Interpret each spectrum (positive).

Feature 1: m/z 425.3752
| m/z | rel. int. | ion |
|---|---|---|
| 145.134 | 100 | C7H17N2O+ |
| 128.107 | 36 | C7H14NO+ |
| 425.375 | 18 | precursor |
| 86.096 | 16 | C5H12N+ |
| 383.365 | 14 | C23H47N2O2+ (loss of C2H2O) |
| 366.338 | 6 | C23H44NO2+ (loss of C2H5NO) |
| 123.080 | 5 |  |
| 95.085 | 5 | C7H11+ |
| 146.136 | 5 |  |
| 237.111 | 4 |  |
| 384.365 | 4 |  |
| 123.117 | 3 |  |
| 109.101 | 3 |  |
-> Ion C25H49N2O3+, likely [M+H]+ of C25H48N2O3; structure open. Confidence 0.88. Eluted at 6.6 min.

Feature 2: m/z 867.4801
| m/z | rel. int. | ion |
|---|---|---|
| 445.235 | 100 |  |
| 446.243 | 27 |  |
| 123.042 | 22 |  |
| 209.080 | 12 |  |
| 137.057 | 12 | C6H10NaO2+ |
| 431.354 | 12 |  |
| 443.225 | 12 |  |
| 211.094 | 11 |  |
| 271.117 | 11 |  |
| 181.083 | 10 | C8H14NaO3+ |
| 123.080 | 10 |  |
| 197.078 | 9 | C8H14NaO4+ |
| 179.069 | 8 |  |
| 237.109 | 8 | C11H18NaO4+ |
| 865.527 | 7 |  |
| 253.105 | 7 |  |
| 193.085 | 7 |  |
| 251.088 | 7 |  |
| 415.195 | 6 |  |
| 293.144 | 6 |  |
| 469.250 | 6 |  |
| 165.091 | 6 | C10H13O2+ |
| 255.121 | 6 |  |
| 399.196 | 6 |  |
| 399.307 | 6 |  |
| 489.237 | 6 |  |
| 195.099 | 6 | C9H16NaO3+ |
| 177.089 | 5 | C9H14NaO2+ |
-> [2M+Na]+ of C20H39O7P; best candidate, uncertain: dibutyl 2-dibutoxyphosphorylbutanedioate, CCCCOC(=O)CC(C(=O)OCCCC)P(=O)(OCCCC)OCCCC. This ion alone may not settle the call. Confidence 0.62. Eluted at 7.3 min.

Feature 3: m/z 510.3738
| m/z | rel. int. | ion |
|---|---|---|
| 142.026 | 100 | C2H9NO4P+ |
| 369.352 | 94 | C27H45+ |
| 209.080 | 67 |  |
| 109.101 | 64 | C8H13+ |
| 147.117 | 55 | C11H15+ |
| 161.133 | 48 | C12H17+ |
| 123.042 | 42 |  |
| 267.121 | 41 |  |
| 121.100 | 37 |  |
| 181.084 | 32 |  |
| 135.118 | 30 | C10H15+ |
| 195.101 | 30 |  |
| 97.063 | 29 | C6H9O+ |
| 265.107 | 27 |  |
| 137.059 | 26 |  |
| 133.103 | 25 | C10H13+ |
| 370.355 | 23 |  |
| 149.133 | 23 | C11H17+ |
| 253.106 | 22 |  |
| 255.123 | 21 |  |
| 107.084 | 20 | C8H11+ |
| 95.085 | 19 | C7H11+ |
| 237.112 | 19 |  |
| 121.063 | 19 | C8H9O+ |
| 251.130 | 19 |  |
| 233.228 | 18 | C17H29+ |
| 151.075 | 18 |  |
| 283.119 | 17 |  |
-> Tentatively CC(C)CCCC(C)C1CCC2C3CC=C4CC(OP(=O)(O)OCCN)CCC4(C)C3CCC12C or a related isomer (C29H52NO4P, [M+H]+). Confidence 0.58. Eluted at 7.7 min.
Candidates, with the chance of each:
0.44 CC(C)CCCC(C)C1CCC2C3CC=C4CC(OP(=O)(O)OCCN)CCC4(C)C3CCC12C as [M+H]+
0.03 CC(C)CCCC(C)C1CCC2C3CC=C4CC(OP5(=O)OCCO5)CCC4(C)C3CCC12C as [M+NH4]+
0.53 not listed

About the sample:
Sample origin: Homo sapiens
Mass spectrometer: maXis
Extract: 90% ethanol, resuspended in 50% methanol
Method: C18 RP-UHPLC, positive ESI, Bruker maXis Impact HD
Material: feces (swab extract)
Data set: feeding study
